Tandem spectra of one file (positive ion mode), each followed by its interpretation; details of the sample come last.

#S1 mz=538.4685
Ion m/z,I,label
453.3895,6,
311.2947,22,
285.2789,7,C18H37O2+
283.2633,13,C18H35O2+
256.2639,18,C16H34NO+
227.2367,11,C15H31O+
117.0911,17,C6H13O2+
113.1326,8,C8H17+
109.1015,9,C8H13+
99.1169,11,C7H15+
97.1012,11,C7H13+
89.0597,14,
85.1012,69,C6H13+
71.0858,100,C5H11+
69.0701,9,C5H9+
59.0496,67,C3H7O+
57.0703,86,C4H9+
57.0339,7,C3H5O+
Assignment: Ion C29H64NO7+, likely [M+NH4]+ of C29H60O7; structure open. Likely class: Organooxygen compounds. RT = 7.4 min.
Structure candidates for C29H60O7 [M+NH4]+, most likely first: 0.25 CCCCCCCCCCCCCOCC(C)OCC(C)OCC(C)OCC(C)OCCOCCO; 0.04 CCCCCCCCCCCCCCOCC(C)OCC(C)OCC(C)OCCOCCOCCO; 0.03 CCCCCCCCCCCCCCCOCC(C)OCC(C)OCCOCCOCCOCCO; 0.68 other

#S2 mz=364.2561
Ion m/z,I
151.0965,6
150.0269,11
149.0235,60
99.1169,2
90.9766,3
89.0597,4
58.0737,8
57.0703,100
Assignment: By mass alone: 151.0965 C6H15O4+, 57.0703 C4H9+. RT = 7.1 min

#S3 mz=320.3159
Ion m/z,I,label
303.2892,3,
227.2369,4,
184.8893,16,
117.0911,3,
113.1326,3,
111.1170,2,
99.1169,7,C7H15+
97.1012,3,
86.1046,5,
85.1013,68,C6H13+
83.0856,2,
72.0891,6,
71.0858,95,C5H11+
69.0701,2,
59.0496,21,C3H7O+
58.0737,5,
57.0703,100,C4H9+
Assignment: Ion C18H42NO3+, likely [M+NH4]+ of C18H38O3; structure open. Likely class: Organooxygen compounds. RT = 6.9 min.
Structure candidates for C18H38O3 [M+NH4]+, most likely first: 0.24 1-(1-dodecoxypropan-2-yloxy)propan-2-ol, CCCCCCCCCCCCOCC(C)OCC(C)O; 0.76 other

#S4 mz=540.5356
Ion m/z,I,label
540.5369,25,C34H70NO3+ (precursor)
312.2979,21,
311.2942,70,C20H39O2+
284.2942,33,C18H38NO+
284.2592,21,C17H34NO2+
283.2629,64,C18H35O2+
257.2670,19,
256.2633,100,C16H34NO+
200.9525,36,
133.0860,24,
109.1013,20,C8H13+
102.0913,24,
95.0855,23,C7H11+
89.0597,42,
88.0758,31,
83.0856,19,C6H11+
64.9777,62,
57.0704,26,C4H9+
Assignment: Tentative composition C34H70NO3+. This scan alone may not settle the call. RT = 7.3 min

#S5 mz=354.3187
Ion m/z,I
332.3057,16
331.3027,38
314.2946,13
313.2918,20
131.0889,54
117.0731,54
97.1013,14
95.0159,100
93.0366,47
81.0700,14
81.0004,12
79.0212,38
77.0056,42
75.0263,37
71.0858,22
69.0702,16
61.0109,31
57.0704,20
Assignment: By mass alone: 97.1013 C7H13+, 81.0700 C6H9+, 71.0858 C5H11+, 69.0702 C5H9+, 57.0704 C4H9+. RT = 7.3 min

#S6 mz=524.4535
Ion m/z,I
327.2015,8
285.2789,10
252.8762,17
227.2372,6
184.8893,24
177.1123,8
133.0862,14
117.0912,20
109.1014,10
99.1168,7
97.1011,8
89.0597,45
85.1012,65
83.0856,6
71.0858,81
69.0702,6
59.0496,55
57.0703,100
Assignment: By mass alone: 133.0862 C6H13O3+, 117.0912 C6H13O2+, 109.1014 C8H13+, 99.1168 C7H15+, 97.1011 C7H13+, 89.0597 C4H9O2+, 85.1012 C6H13+, 83.0856 C6H11+, 71.0858 C5H11+, 69.0702 C5H9+, 59.0496 C3H7O+, 57.0703 C4H9+. RT = 7.2 min

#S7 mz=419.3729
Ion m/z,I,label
284.8145,7,
216.9230,8,
149.0235,11,
123.0809,6,C8H11O+
117.0912,12,C6H13O2+
99.1169,6,C7H15+
99.0442,5,C5H7O2+
97.0650,6,C6H9O+
95.0857,5,C7H11+
90.9766,14,
85.1012,64,C6H13+
80.9481,9,
72.0893,6,
71.0858,86,C5H11+
69.0702,5,C5H9+
59.0496,58,C3H7O+
57.0704,100,C4H9+
57.0340,5,C3H5O+
Assignment: Tentatively CCCCCCCCCCCCOCC(C)OCC(C)OCC(C)OCC(C)O or a related isomer (C24H50O5, [M+H]+). Likely class: Organooxygen compounds. RT = 7.2 min.
Structure candidates for C24H50O5 [M+H]+, most likely first: 0.54 CCCCCCCCCCCCOCC(C)OCC(C)OCC(C)OCC(C)O; 0.20 2-[2-[2-(2-dodecoxypropoxy)propoxy]propoxy]propan-1-ol, CCCCCCCCCCCCOC(C)COC(C)COC(C)COC(C)CO; 0.26 other

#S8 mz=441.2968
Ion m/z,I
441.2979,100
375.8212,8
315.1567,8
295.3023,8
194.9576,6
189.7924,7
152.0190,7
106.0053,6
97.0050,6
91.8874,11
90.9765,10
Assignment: Tentative composition C26H42NaO4+. This scan alone may not settle the call. RT = 7.7 min

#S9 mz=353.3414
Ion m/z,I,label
151.1484,29,C11H19+
137.1327,30,C10H17+
123.1170,49,C9H15+
117.0731,40,
111.1169,36,C8H15+
109.1013,100,C8H13+
97.1011,42,C7H13+
95.0855,56,C7H11+
95.0159,55,
93.0367,35,
90.9765,52,
83.0856,55,C6H11+
81.0700,44,C6H9+
80.9480,37,
79.0212,35,
71.0858,30,C5H11+
69.0702,100,C5H9+
57.0703,40,C4H9+
Assignment: Ion C23H45O2+, likely [M+H]+ of C23H44O2; structure open. RT = 7.1 min

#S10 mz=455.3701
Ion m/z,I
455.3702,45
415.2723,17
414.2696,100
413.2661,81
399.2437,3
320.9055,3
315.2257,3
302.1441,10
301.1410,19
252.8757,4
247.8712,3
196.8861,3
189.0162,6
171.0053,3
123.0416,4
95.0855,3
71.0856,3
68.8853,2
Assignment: Tentative composition C25H52NaO5+. This ion alone may not settle the call. Some main peaks are unassigned, so the spectrum may be mixed. RT = 7.5 min

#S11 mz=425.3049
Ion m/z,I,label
369.2425,13,C24H33O3+ (loss of C4H8)
341.2466,4,
323.2379,7,C23H31O+ (loss of C5H10O2)
321.2207,5,C23H29O+ (loss of C5H12O2)
267.1744,11,C19H23O+ (loss of C9H18O2)
212.1150,5,
211.1121,32,C15H15O+
149.0233,5,C8H5O3+
123.1170,7,C9H15+
123.0806,6,C8H11O+
109.1013,9,C8H13+
95.0856,11,C7H11+
90.9767,16,
89.0598,8,
83.0855,5,C6H11+
81.0700,8,C6H9+
71.0858,6,C5H11+
57.0703,100,C4H9+
Assignment: Ion C28H41O3+, likely [M+H]+ of C28H40O3; structure open. RT = 7.3 min

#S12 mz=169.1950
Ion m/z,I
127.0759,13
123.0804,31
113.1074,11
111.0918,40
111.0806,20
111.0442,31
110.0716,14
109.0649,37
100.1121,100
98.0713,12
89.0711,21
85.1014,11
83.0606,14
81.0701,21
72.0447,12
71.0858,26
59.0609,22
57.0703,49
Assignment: Tentative composition C12H25+. Some main peaks are unassigned, so the spectrum may be mixed. RT = 6.8 min

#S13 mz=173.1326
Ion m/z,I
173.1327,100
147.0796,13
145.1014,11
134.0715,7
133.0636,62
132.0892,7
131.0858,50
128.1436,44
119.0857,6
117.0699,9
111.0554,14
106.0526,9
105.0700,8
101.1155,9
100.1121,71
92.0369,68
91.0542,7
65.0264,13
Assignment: Tentative composition C13H17+. This ion alone may not settle the call. Some main peaks are unassigned, so the spectrum may be mixed. RT = 7.0 min

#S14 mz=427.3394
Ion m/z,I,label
427.3394,100,C23H48NaO5+ (precursor)
338.3414,11,
321.3153,3,C22H41O+ (loss of CH7NaO4)
303.3052,2,C22H39+ (loss of CH9NaO5)
151.1483,3,C11H19+
149.1329,3,C11H17+
123.1169,5,C9H15+
123.0806,3,C8H11O+
121.1014,2,C9H13+
111.1168,2,C8H15+
109.1013,8,C8H13+
97.1012,5,C7H13+
97.0648,2,C6H9O+
95.0854,8,C7H11+
83.0856,3,C6H11+
81.0700,5,C6H9+
71.0857,3,C5H11+
69.0702,5,C5H9+
Assignment: Ion C23H48NaO5+, likely [M+Na]+ of C23H48O5; structure open. This ion alone may not settle the call. RT = 7.0 min

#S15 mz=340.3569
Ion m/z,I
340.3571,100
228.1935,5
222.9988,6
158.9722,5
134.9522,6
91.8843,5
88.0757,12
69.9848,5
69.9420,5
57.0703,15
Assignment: Tentative composition C22H46NO+. RT = 8.1 min

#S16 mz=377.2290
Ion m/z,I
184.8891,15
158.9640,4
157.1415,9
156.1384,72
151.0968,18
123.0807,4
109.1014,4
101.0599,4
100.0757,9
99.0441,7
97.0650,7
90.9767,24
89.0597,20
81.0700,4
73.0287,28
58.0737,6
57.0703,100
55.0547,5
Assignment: By mass alone: 156.1384 C9H18NO+, 151.0968 C6H15O4+, 100.0757 C5H10NO+, 99.0441 C5H7O2+, 97.0650 C6H9O+, 89.0597 C4H9O2+, 73.0287 C3H5O2+, 57.0703 C4H9+. RT = 6.8 min

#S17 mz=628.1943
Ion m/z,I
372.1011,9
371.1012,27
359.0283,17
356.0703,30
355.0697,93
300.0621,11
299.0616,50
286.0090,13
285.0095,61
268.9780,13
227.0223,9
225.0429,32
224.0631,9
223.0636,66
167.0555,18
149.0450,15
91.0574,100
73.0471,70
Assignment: Likely siloxane background ion. RT = 7.3 min

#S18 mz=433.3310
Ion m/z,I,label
390.4385,7,
319.8261,7,
214.9861,12,
149.9296,7,
149.0237,60,C8H5O3+
135.0804,8,C9H11O+
107.0503,9,
85.1013,66,C6H13+
71.0858,100,C5H11+
57.0704,54,C4H9+
Assignment: Ion C27H45O4+, likely [M+H]+ of C27H44O4; structure open. Likely class: Benzene and substituted derivatives. RT = 7.7 min.
Structure candidates for C27H44O4 [M+H]+, most likely first: 0.14 CC(C)CCCCCCCOC(=O)c1ccccc1C(=O)OCCCCCCC(C)C; 0.09 2-O-decyl 1-O-nonyl benzene-1,2-dicarboxylate, CCCCCCCCCCOC(=O)c1ccccc1C(=O)OCCCCCCCCC; 0.77 other

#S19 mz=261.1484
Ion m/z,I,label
254.0864,2,
230.7636,3,
150.0268,8,
149.0234,100,C8H5O3+ (loss of C8H16)
138.1029,2,
121.0285,4,
91.8880,4,
71.0858,18,C5H11+ (loss of C11H10O3)
63.9189,2,
59.0609,3,
58.0656,3,
57.0704,16,C4H9+
Assignment: [M+H-H2O]+ of C16H22O4; best candidate, uncertain: MEHP, CCCCC(CC)COC(=O)c1ccccc1C(=O)O. Likely class: Benzene and substituted derivatives. RT = 7.5 min.
Structure candidates for C16H22O4 [M+H-H2O]+, most likely first: 0.65 MEHP, CCCCC(CC)COC(=O)c1ccccc1C(=O)O; 0.09 Octyl hydrogen phthalate, CCCCCCCCOC(=O)c1ccccc1C(=O)O; 0.26 other

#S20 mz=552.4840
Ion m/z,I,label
522.7024,5,
461.2050,5,
350.7767,6,
349.7973,5,
285.2784,8,C18H37O2+
284.0316,5,
273.9039,6,
202.8230,5,
162.0964,6,
152.0438,5,
117.0911,30,C6H13O2+
99.1168,8,C7H15+
97.1012,7,C7H13+
86.1046,7,
85.1012,77,C6H13+
71.0858,85,C5H11+
59.0496,79,C3H7O+
57.0703,100,C4H9+
Assignment: Ion C30H66NO7+, likely [M+NH4]+ of C30H62O7; structure open. Likely class: Organooxygen compounds. RT = 7.6 min.
Structure candidates for C30H62O7 [M+NH4]+, most likely first: 0.38 CCCCCCCCCCCCOCC(C)OCC(C)OCC(C)OCC(C)OCC(C)OCC(C)O; 0.05 CCCCCCCCCCCCCCCOCC(C)OCC(C)OCC(C)OCCOCCOCCO; 0.57 other

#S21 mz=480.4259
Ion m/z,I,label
285.2785,6,
227.2369,4,C15H31O+
133.0860,5,
117.0911,17,C6H13O2+
113.1326,3,
103.0754,7,C5H11O2+
99.1169,7,C7H15+
97.1011,4,
89.0598,9,
86.1046,4,
85.1012,62,C6H13+
83.0857,4,
72.0890,4,
71.0858,88,C5H11+
69.0702,5,C5H9+
59.0496,54,C3H7O+
58.0736,4,
57.0703,100,C4H9+
Assignment: Tentatively CCCCCCCCCCCCCOCC(C)OCC(C)OCC(C)OCCOCCO or a related isomer (C26H54O6, [M+NH4]+). Likely class: Organooxygen compounds. RT = 7.2 min.
Structure candidates for C26H54O6 [M+NH4]+, most likely first: 0.35 CCCCCCCCCCCCCOCC(C)OCC(C)OCC(C)OCCOCCO; 0.05 CCCCCCCCCCCCCCOCC(C)OCC(C)OCCOCCOCCO; 0.60 other

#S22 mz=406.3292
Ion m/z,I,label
406.3291,100,C23H45NNaO3+ (precursor)
361.3275,28,
360.3235,89,C22H43NNaO+ (loss of CH2O2)
283.2629,20,C18H35O2+ (loss of C5H10NNaO)
250.1781,21,C13H25NNaO2+ (loss of C10H20O)
221.1751,11,
195.1231,36,
165.0183,65,
149.0234,20,
133.0860,14,
97.0648,12,C6H9O+
94.0263,11,C3H5NNaO+
89.0597,26,
85.1012,38,C6H13+
81.0186,29,
71.0858,63,C5H11+
59.0496,24,C3H7O+
57.0703,57,C4H9+
Assignment: Ion C23H45NNaO3+, likely [M+Na]+ of C23H45NO3; structure open. This ion alone may not settle the call. RT = 7.0 min

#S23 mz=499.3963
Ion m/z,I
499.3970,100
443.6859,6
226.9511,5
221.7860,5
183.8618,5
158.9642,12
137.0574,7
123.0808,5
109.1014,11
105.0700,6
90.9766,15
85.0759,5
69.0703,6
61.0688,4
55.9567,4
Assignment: The ion is C27H56NaO6+. This ion alone may not settle the call. RT = 7.4 min

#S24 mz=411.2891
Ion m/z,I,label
357.2415,5,
356.2301,30,
356.2109,5,
355.2266,100,C23H31O3+ (loss of C4H8)
246.0699,5,
209.0788,9,
175.0162,5,
123.0807,11,C8H11O+
123.0420,5,
121.1018,7,C9H13+
109.1013,6,C8H13+
97.0647,6,C6H9O+
95.0856,9,C7H11+
81.0700,4,C6H9+
80.9478,6,
75.0992,4,
69.0703,7,C5H9+
57.0704,11,C4H9+
Assignment: Tentative composition C27H39O3+. RT = 7.3 min

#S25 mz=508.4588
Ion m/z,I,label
442.5429,8,
359.7818,8,
241.2528,8,C16H33O+
235.9035,7,
125.1170,7,
124.9985,9,
117.0911,30,C6H13O2+
116.0805,7,
99.1170,11,C7H15+
85.1012,61,C6H13+
72.9413,6,
71.0858,100,C5H11+
70.9911,6,
59.0496,89,C3H7O+
57.0703,98,C4H9+
Assignment: Ion C28H62NO6+, likely [M+NH4]+ of C28H58O6; structure open. RT = 7.7 min.
Structure candidates for C28H58O6 [M+NH4]+, most likely first: 0.09 CCCCCCCCCCCCCOCC(C)OCC(C)OCC(C)OCC(C)OCC(C)O (in silico); 0.04 CCCCCCCCCCCCCCCCOCC(C)OCC(C)OCCOCCOCCO (in silico); 0.87 other

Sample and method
Mass spectrometer: Q Exactive
Run type: blank
Dataset: Schizophrenia and aging study
